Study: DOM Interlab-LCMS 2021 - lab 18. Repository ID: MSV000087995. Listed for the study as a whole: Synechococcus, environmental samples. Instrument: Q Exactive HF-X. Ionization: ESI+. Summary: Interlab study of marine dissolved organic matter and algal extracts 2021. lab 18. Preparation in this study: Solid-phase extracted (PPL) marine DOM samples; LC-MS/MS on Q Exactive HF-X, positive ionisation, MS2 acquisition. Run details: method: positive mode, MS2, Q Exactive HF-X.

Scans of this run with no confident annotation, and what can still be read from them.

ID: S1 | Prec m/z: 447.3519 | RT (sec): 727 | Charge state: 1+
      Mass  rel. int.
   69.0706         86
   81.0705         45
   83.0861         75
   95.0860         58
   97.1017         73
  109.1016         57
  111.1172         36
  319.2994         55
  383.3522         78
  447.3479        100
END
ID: By mass alone: 111.1172 C8H15+, 109.1016 C8H13+, 97.1017 C7H13+, 95.0860 C7H11+, 83.0861 C6H11+, 81.0705 C6H9+, 69.0706 C5H9+. Candidate ion formulas, none certain: C25H51O4S+, score 0.34. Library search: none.

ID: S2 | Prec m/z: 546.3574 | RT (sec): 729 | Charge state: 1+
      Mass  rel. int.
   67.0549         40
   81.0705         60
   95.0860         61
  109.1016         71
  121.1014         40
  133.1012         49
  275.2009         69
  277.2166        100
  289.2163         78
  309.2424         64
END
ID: Candidate ion formulas, none certain: C28H53NO7P+, score 0.54; C35H48NO4+, score 0.12. If right, neutral C28H52NO7P, [M+H]+. Assuming C28H53NO7P+: peaks explained: 309.2424 C19H33O3+, 289.2163 C19H29O2+, 277.2166 C18H29O2+, 275.2009 C18H27O2+, 133.1012 C10H13+, 121.1014 C9H13+, 109.1016 C8H13+, 95.0860 C7H11+, 81.0705 C6H9+, 67.0549 C5H7+. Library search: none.

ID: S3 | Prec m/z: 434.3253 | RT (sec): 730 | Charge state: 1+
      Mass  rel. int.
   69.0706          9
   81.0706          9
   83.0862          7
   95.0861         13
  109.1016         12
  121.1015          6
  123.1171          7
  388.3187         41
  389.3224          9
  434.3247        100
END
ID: Precursor loses CH2O2 to 388.3187. By mass alone: 123.1171 C9H15+, 121.1015 C9H13+, 109.1016 C8H13+, 95.0861 C7H11+, 83.0862 C6H11+, 81.0706 C6H9+, 69.0706 C5H9+. Candidate ion formulas, none certain: C24H45NNaO4+, score 0.10; C21H44N3O6+, score 0.08. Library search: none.

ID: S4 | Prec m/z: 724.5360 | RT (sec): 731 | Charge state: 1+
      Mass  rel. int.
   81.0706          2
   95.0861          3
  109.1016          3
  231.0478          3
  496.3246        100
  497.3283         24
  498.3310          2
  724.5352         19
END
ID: Ion formula probably C39H75NNaO9+. This ion alone may not settle the call. Estimated probability 0.74.
Fragment ions: 496.3246: C25H47NNaO7+ | 724.5352: C39H75NNaO9+ (precursor)

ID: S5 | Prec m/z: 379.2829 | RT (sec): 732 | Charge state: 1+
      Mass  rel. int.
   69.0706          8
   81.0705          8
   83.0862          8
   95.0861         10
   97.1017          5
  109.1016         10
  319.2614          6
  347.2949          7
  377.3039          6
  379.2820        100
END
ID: Likely formula C21H40O4 ([M+Na]+, ion C21H40NaO4+). Estimated probability 0.81.
Fragment ions: 69.0706: C5H9+ | 81.0705: C6H9+ | 83.0862: C6H11+ | 95.0861: C7H11+ | 97.1017: C7H13+ | 109.1016: C8H13+ | 319.2614: C19H36NaO2+ | 379.2820: C21H40NaO4+ (precursor)

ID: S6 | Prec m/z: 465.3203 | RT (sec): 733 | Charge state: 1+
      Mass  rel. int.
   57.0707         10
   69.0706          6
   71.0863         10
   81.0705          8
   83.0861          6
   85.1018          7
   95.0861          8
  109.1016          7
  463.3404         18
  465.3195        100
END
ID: Likely formula C25H46O6 ([M+Na]+, ion C25H46NaO6+). This ion alone may not settle the call. Estimated probability 0.91.
Fragment ions: 57.0707: C4H9+ | 69.0706: C5H9+ | 71.0863: C5H11+ | 81.0705: C6H9+ | 83.0861: C6H11+ | 85.1018: C6H13+ | 95.0861: C7H11+ | 109.1016: C8H13+ | 465.3195: C25H46NaO6+ (precursor)

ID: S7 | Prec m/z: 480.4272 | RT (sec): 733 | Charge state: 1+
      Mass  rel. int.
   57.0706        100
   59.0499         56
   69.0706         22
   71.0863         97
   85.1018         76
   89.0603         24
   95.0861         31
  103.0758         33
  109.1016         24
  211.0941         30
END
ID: Ion formula probably C26H58NO6+. Estimated probability 0.62.
Fragment ions: 57.0706: C4H9+ | 59.0499: C3H7O+ | 69.0706: C5H9+ | 71.0863: C5H11+ | 85.1018: C6H13+ | 95.0861: C7H11+ | 103.0758: C5H11O2+ | 109.1016: C8H13+

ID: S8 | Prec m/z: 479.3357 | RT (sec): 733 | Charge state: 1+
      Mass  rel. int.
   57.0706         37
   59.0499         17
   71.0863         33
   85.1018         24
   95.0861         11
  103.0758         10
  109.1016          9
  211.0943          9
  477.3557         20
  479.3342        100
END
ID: Ion formula probably C26H48NaO6+. Estimated probability 0.51.
Fragment ions: 57.0706: C4H9+ | 59.0499: C3H7O+ | 71.0863: C5H11+ | 85.1018: C6H13+ | 95.0861: C7H11+ | 103.0758: C5H11O2+ | 109.1016: C8H13+ | 211.0943: C9H16NaO4+ | 479.3342: C26H48NaO6+ (precursor)
